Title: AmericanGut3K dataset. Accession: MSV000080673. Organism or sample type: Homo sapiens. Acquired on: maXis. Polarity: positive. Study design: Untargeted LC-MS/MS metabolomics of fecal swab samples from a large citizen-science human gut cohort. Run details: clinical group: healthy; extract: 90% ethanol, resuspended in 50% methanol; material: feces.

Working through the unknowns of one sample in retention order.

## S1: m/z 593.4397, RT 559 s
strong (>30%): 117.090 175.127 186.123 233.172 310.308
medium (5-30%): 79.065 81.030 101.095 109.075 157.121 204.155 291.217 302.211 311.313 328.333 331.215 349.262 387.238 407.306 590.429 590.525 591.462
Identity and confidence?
Best ion formula, uncertain: C30H61N2O9+. This scan alone may not settle the call.

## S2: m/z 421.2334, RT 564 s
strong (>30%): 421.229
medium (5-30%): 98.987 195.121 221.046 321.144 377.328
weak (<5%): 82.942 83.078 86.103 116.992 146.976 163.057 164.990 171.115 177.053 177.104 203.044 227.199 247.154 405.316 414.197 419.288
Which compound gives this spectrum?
[M+Na]+ of C18H39O7P, probably Tri(butoxyethyl)phosphate, CCCCOCCOP(=O)(OCCOCCCC)OCCOCCCC.

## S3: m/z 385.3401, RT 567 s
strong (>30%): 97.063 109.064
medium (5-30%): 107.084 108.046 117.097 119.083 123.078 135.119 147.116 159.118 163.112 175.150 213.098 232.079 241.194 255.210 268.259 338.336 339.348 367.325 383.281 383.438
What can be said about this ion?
Fragments with one fitting formula: 163.112 C11H15O+, 147.116 C11H15+. No formula scored well. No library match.

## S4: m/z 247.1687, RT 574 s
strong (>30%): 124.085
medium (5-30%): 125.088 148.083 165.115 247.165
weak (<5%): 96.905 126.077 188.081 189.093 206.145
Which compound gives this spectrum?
Best ion formula, uncertain: C16H23O2+. This scan alone may not settle the call. Much of the strong signal is not assigned to this ion.

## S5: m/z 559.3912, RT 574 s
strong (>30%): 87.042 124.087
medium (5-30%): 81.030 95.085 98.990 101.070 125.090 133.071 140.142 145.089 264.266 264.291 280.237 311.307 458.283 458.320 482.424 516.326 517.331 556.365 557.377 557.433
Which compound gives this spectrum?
Fragments with one fitting formula: 140.142 C9H18N+, 101.070 C4H9N2O+, 95.085 C7H11+. No formula scored well. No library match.

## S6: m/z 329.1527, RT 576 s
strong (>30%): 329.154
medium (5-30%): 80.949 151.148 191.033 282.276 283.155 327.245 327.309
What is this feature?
Best ion formula, uncertain: C15H25N2O4S+.

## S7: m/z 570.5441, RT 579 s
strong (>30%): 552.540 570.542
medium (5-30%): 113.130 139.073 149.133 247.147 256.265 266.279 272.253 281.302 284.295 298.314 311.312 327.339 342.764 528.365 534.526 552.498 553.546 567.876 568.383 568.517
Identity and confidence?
Ion formula C35H72NO4+; adduct and structure open.

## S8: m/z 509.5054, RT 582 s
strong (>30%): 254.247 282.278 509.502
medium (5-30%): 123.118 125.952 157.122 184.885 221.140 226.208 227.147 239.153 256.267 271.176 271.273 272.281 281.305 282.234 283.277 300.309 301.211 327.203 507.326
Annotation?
Best ion formula, uncertain: C32H65N2O2+. This scan alone may not settle the call.
